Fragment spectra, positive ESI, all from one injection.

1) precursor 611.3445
strong (>30%): 168.1025 [C9H14NO2+] 293.1850 275.1742
medium (5-30%): 150.0909 180.1033 [C10H14NO2+] 294.1906 169.1053 276.1767 148.0730 [C4H10N3O3+] 166.0879 [C9H12NO2+]
Call: Likely formula C33H46N4O7 ([M+H]+, ion C33H47N4O7+). Confidence 0.81. tR 6.4 min.

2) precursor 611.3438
strong (>30%): 293.1862 [C16H25N2O3+] 168.1020 [C9H14NO2+] 275.1749 [C16H23N2O2+] 150.0919 [C9H12NO+]
medium (5-30%): 169.1058 276.1768 294.1863 [C20H24NO+] 166.0866 [C9H12NO2+] 108.0812 [C7H10N+] 180.1027 [C10H14NO2+]
Call: Likely formula C33H46N4O7 ([M+H]+, ion C33H47N4O7+). A better scan would help confirm this. Confidence 0.79. tR 6.5 min.

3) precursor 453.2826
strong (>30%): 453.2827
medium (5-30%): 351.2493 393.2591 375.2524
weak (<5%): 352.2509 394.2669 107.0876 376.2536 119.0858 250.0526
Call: Small ions: 119.0858 C9H11+. Formula: undetermined. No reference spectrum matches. tR 6.5 min.

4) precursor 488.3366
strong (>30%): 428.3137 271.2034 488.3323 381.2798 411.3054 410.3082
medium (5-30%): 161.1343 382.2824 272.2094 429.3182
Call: Small ions: 161.1343 C12H17+. Formula: undetermined. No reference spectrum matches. tR 6.5 min.

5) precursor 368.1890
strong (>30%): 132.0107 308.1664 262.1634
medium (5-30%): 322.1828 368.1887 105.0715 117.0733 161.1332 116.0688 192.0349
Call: Ion formula C19H30NO4S+; adduct and structure open. A better scan would help confirm this. tR 6.6 min.

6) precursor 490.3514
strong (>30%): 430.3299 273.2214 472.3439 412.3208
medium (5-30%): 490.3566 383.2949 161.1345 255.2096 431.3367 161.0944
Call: Ion formula C29H48NO5+; adduct and structure open. A better scan would help confirm this. tR 6.7 min.

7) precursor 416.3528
strong (>30%): 416.3528 [C27H46NO2+ (precursor)]
medium (5-30%): 398.3411 [C27H44NO+ loss of H2O] 273.2209 [C19H29O+] 161.1334 [C12H17+] 255.2116 [C19H27+] 159.1163 399.3452 256.2143 230.1210 147.1184 [C11H15+]
Call: Likely Tomatidine, CC1CCC2(NC1)OC1CC3C4CCC5CC(O)CCC5(C)C4CCC3(C)C1C2C (C27H45NO2, [M+H]+). Confidence 0.86. tR 6.8 min.
Chance of each structure for C27H45NO2 [M+H]+: Tomatidine, CC1CCC2(NC1)OC1CC3C4CCC5CC(O)CCC5(C)C4CCC3(C)C1C2C 0.86; none of these 0.14

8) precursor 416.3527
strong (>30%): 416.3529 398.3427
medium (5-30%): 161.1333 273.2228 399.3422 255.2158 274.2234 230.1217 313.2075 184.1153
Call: [M+H]+ of C27H45NO2; best candidate, uncertain: Tomatidine, CC1CCC2(NC1)OC1CC3C4CCC5CC(O)CCC5(C)C4CCC3(C)C1C2C. tR 6.9 min.

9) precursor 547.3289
strong (>30%): 422.2431 [C25H32N3O3+] 423.2460 255.1479
medium (5-30%): 547.3265 [C32H43N4O4+ (precursor)] 424.2515 544.3506 256.1524 483.3367 285.1608 [C17H21N2O2+]
weak (<5%): 50.9222
Call: Likely formula C32H42N4O4 ([M+H]+, ion C32H43N4O4+). A better scan would help confirm this. Confidence 0.75. tR 6.9 min.

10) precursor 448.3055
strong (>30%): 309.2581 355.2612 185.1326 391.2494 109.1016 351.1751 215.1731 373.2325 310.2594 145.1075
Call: Ion formula C26H42NO5+; adduct and structure open. Much of the strong signal is not assigned to this ion. tR 6.9 min.

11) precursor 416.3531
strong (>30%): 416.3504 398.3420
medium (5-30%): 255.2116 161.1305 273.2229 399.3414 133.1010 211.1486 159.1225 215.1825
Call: Precursor loses H2O to 398.3420. Formula: undetermined. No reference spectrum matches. tR 6.9 min.

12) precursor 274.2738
strong (>30%): 274.2737 [C16H36NO2+ (precursor)]
medium (5-30%): 256.2638 [C16H34NO+ loss of H2O] 106.0872 [C4H12NO2+]
weak (<5%): 230.2452 257.2681 115.0559 201.0520 102.0911 [C5H12NO+] 152.9478 137.0046
Call: Likely formula C16H35NO2 ([M+H]+, ion C16H36NO2+). Confidence 0.73. tR 7.0 min.
Chance of each structure: Palmitic acid, CCCCCCCCCCCCCCCC(=O)O as [M+NH4]+ 0.15; Lauryldiethanolamine, CCCCCCCCCCCCN(CCO)CCO as [M+H]+ 0.04; none of these 0.81

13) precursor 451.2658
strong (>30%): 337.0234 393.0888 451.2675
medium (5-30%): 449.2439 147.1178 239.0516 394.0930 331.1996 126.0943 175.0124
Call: Small ions: 147.1178 C11H15+. Formula: undetermined. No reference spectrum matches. tR 7.2 min.

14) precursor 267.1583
strong (>30%): 137.0599 [C8H9O2+]
medium (5-30%): 109.0654 [C7H9O+] 175.1503 138.0627 107.0876 206.8611 213.1396 226.1243 160.0843 144.0899
Call: Ion formula probably C15H23O4+. Confidence 0.59. tR 7.4 min.

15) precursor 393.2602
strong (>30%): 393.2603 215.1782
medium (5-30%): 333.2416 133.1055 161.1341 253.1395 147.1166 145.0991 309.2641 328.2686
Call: Precursor loses C2H4O2 to 333.2416. Small ions: 161.1341 C12H17+. Formula: undetermined. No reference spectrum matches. tR 7.4 min.

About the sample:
Organism or sample type: Homo sapiens
MS platform: maXis
Study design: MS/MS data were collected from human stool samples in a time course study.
Material: stool
Method: maXis instrument, MS/MS
Title: Human Stool Study from Human Stool
